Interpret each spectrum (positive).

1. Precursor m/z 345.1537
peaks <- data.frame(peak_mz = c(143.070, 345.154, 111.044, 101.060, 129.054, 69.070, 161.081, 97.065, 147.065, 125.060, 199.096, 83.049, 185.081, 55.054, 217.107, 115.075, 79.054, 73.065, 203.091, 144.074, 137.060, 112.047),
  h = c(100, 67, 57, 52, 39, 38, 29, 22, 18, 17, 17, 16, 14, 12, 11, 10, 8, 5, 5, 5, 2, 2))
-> Best ion formula, uncertain: C16H25O8+. Eluted at 3.5 min.
Annotated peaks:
345.154 = C16H25O8+ (precursor)
217.107 = C10H17O5+
203.091 = C9H15O5+
199.096 = C10H15O4+
185.081 = C9H13O4+
161.081 = C7H13O4+
147.065 = C6H11O4+
143.070 = C7H11O3+
129.054 = C6H9O3+
125.060 = C7H9O2+
115.075 = C6H11O2+
111.044 = C6H7O2+
101.060 = C5H9O2+
97.065 = C6H9O+
83.049 = C5H7O+
79.054 = C6H7+
73.065 = C4H9O+
69.070 = C5H9+
55.054 = C4H7+

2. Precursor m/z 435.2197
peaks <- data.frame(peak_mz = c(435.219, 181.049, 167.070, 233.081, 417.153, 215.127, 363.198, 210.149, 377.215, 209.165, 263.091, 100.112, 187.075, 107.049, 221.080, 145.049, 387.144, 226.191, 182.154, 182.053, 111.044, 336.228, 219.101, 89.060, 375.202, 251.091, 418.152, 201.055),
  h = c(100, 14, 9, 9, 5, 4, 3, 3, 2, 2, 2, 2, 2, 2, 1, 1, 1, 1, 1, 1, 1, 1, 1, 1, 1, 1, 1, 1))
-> Ion C18H36NaO10+, likely [M+Na]+ of C18H36O10; structure open. Another ion of the same compound would help confirm this. Eluted at 3.2 min.
Annotated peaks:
435.219 = C18H36NaO10+ (precursor)
375.202 = C18H31O8+ (H5NaO2 lost)
363.198 = C15H32NaO8+ (C3H4O2 lost)
233.081 = C13H13O4+
221.080 = C12H13O4+
219.101 = C13H15O3+
215.127 = C11H19O4+
201.055 = C12H9O3+
187.075 = C12H11O2+
181.049 = C9H9O4+
167.070 = C9H11O3+
145.049 = C6H9O4+
111.044 = C6H7O2+
107.049 = C7H7O+
89.060 = C4H9O2+

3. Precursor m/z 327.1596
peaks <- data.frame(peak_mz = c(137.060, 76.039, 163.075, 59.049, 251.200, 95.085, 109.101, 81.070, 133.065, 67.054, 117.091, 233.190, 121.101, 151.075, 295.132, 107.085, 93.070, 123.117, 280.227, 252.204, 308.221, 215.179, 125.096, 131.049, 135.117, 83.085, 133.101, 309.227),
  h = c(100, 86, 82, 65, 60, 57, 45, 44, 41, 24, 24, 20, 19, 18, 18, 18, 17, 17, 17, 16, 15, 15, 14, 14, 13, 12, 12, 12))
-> Best ion formula, uncertain: C20H23O4+. A better scan would help confirm this. Eluted at 3.7 min.
Annotated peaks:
295.132 = C19H19O3+ (CH4O lost)
163.075 = C10H11O2+
151.075 = C9H11O2+
137.060 = C8H9O2+
135.117 = C10H15+
133.101 = C10H13+
133.065 = C9H9O+
131.049 = C9H7O+
125.096 = C8H13O+
123.117 = C9H15+
121.101 = C9H13+
117.091 = C6H13O2+
109.101 = C8H13+
107.085 = C8H11+
95.085 = C7H11+
93.070 = C7H9+
83.085 = C6H11+
81.070 = C6H9+
67.054 = C5H7+
59.049 = C3H7O+
Candidates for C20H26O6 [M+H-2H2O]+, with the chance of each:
Secoisolariciresinol, COc1cc(CC(CO)C(CO)Cc2ccc(O)c(OC)c2)ccc1O, p=26%
not listed, p=74%

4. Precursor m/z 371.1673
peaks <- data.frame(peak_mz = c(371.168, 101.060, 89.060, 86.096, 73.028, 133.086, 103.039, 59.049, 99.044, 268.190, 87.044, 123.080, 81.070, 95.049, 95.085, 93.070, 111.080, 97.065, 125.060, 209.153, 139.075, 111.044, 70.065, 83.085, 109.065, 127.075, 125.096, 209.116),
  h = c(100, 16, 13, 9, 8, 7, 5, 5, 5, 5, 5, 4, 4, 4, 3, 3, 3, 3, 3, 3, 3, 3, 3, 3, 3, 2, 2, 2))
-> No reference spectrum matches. No formula scored well. By mass alone: 133.086 C6H13O3+, 127.075 C7H11O2+, 125.096 C8H13O+, 125.060 C7H9O2+, 123.080 C8H11O+, 111.080 C7H11O+, 111.044 C6H7O2+, 109.065 C7H9O+, 103.039 C4H7O3+, 101.060 C5H9O2+, 99.044 C5H7O2+, 97.065 C6H9O+, 95.085 C7H11+, 95.049 C6H7O+, 93.070 C7H9+, 89.060 C4H9O2+, 87.044 C4H7O2+, 86.096 C5H12N+, 83.085 C6H11+, 81.070 C6H9+, 73.028 C3H5O2+, 70.065 C4H8N+, 59.049 C3H7O+. Commonly read as 133.086 (polyethylene glycol unit), 89.060 (polyethylene glycol unit), 86.096 (leucine or isoleucine immonium), though other structures fit. Eluted at 3.6 min.

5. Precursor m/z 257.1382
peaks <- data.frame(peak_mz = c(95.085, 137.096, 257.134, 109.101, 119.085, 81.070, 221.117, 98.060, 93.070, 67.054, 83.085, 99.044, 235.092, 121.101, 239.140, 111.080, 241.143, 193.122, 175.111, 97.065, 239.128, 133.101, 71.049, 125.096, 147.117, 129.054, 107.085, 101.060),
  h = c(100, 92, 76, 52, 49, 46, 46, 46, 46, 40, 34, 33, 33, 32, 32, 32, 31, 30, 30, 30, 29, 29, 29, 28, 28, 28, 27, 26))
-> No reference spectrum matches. No formula scored well. Precursor loses 2 H2O to 221.117, CH2O2 + H2O to 193.122, C6H10O4 to 111.080, C6H10O5 to 95.085. By mass alone: 147.117 C11H15+, 137.096 C9H13O+, 133.101 C10H13+, 125.096 C8H13O+, 121.101 C9H13+, 119.085 C9H11+, 111.080 C7H11O+, 109.101 C8H13+, 107.085 C8H11+, 101.060 C5H9O2+, 99.044 C5H7O2+, 98.060 C5H8NO+, 97.065 C6H9O+, 95.085 C7H11+, 93.070 C7H9+, 83.085 C6H11+, 81.070 C6H9+, 71.049 C4H7O+, 67.054 C5H7+. Eluted at 3.6 min.

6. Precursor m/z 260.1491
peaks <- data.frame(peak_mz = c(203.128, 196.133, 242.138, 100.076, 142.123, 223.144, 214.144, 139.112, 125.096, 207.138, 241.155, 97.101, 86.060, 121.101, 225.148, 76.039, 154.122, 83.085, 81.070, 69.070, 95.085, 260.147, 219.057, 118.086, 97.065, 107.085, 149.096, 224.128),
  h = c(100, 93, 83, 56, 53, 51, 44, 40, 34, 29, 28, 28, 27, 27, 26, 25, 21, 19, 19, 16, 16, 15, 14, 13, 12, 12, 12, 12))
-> [M+H]+ of C12H21NO5; best candidate, uncertain: 10-(carboxymethylamino)-10-oxodecanoic acid, O=C(O)CCCCCCCCC(=O)NCC(=O)O. Eluted at 3.4 min.
Annotated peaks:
260.147 = C12H22NO5+ (precursor)
242.138 = C12H20NO4+ (H2O lost)
224.128 = C12H18NO3+ (2 H2O lost)
214.144 = C11H20NO3+ (CH2O2 lost)
203.128 = C10H19O4+ (C2H3NO lost)
196.133 = C11H18NO2+ (CH2O2 + H2O lost)
154.122 = C9H16NO+
149.096 = C10H13O+
142.123 = C8H16NO+
139.112 = C9H15O+
125.096 = C8H13O+
121.101 = C9H13+
118.086 = C5H12NO2+
107.085 = C8H11+
100.076 = C5H10NO+
97.101 = C7H13+
97.065 = C6H9O+
95.085 = C7H11+
86.060 = C4H8NO+
83.085 = C6H11+
81.070 = C6H9+
76.039 = C2H6NO2+
69.070 = C5H9+
Candidates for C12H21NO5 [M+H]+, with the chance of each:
10-(carboxymethylamino)-10-oxodecanoic acid, O=C(O)CCCCCCCCC(=O)NCC(=O)O, p=63%
not listed, p=37%

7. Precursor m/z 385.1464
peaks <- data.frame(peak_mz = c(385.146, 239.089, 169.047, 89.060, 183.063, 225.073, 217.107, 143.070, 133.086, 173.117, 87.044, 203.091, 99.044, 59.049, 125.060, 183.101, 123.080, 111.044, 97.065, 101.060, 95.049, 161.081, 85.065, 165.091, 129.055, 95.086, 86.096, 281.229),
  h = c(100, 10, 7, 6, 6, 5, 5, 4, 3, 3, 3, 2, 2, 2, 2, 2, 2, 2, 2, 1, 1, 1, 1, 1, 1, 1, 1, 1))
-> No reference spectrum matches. No formula scored well. Precursor loses C6H10O4 to 239.089. By mass alone: 173.117 C9H17O3+, 161.081 C7H13O4+, 143.070 C7H11O3+, 133.086 C6H13O3+, 129.055 C6H9O3+, 125.060 C7H9O2+, 123.080 C8H11O+, 111.044 C6H7O2+, 101.060 C5H9O2+, 99.044 C5H7O2+, 97.065 C6H9O+, 95.086 C7H11+, 95.049 C6H7O+, 89.060 C4H9O2+, 87.044 C4H7O2+, 86.096 C5H12N+, 85.065 C5H9O+, 59.049 C3H7O+. Commonly read as 133.086 (polyethylene glycol unit), 89.060 (polyethylene glycol unit), though other structures fit. Eluted at 3.5 min.

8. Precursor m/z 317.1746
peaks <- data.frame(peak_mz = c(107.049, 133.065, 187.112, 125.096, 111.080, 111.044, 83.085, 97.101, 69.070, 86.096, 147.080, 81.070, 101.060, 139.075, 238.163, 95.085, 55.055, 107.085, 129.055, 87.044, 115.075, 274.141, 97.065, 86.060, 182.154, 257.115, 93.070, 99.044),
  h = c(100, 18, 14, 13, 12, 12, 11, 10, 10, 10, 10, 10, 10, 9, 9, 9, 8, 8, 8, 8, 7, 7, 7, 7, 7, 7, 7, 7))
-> Ion C19H25O4+, likely [M+H]+ of C19H24O4; structure open. Eluted at 3.6 min.
Annotated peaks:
187.112 = C13H15O+
147.080 = C10H11O+
139.075 = C8H11O2+
133.065 = C9H9O+
129.055 = C6H9O3+
125.096 = C8H13O+
115.075 = C6H11O2+
111.080 = C7H11O+
111.044 = C6H7O2+
107.085 = C8H11+
107.049 = C7H7O+
101.060 = C5H9O2+
99.044 = C5H7O2+
97.101 = C7H13+
97.065 = C6H9O+
95.085 = C7H11+
93.070 = C7H9+
87.044 = C4H7O2+
83.085 = C6H11+
81.070 = C6H9+
69.070 = C5H9+
55.055 = C4H7+

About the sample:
Source given for the study: built environment
Mass spectrometer: Q Exactive
Study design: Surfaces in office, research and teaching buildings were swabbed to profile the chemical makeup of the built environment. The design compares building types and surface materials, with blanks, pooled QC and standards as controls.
Setting: office building
Surface location: stair_handrail
Extract: 50% ethanol
Method: C18 positive ESI Q Exactive Plus
Material: metal surface swab
Project: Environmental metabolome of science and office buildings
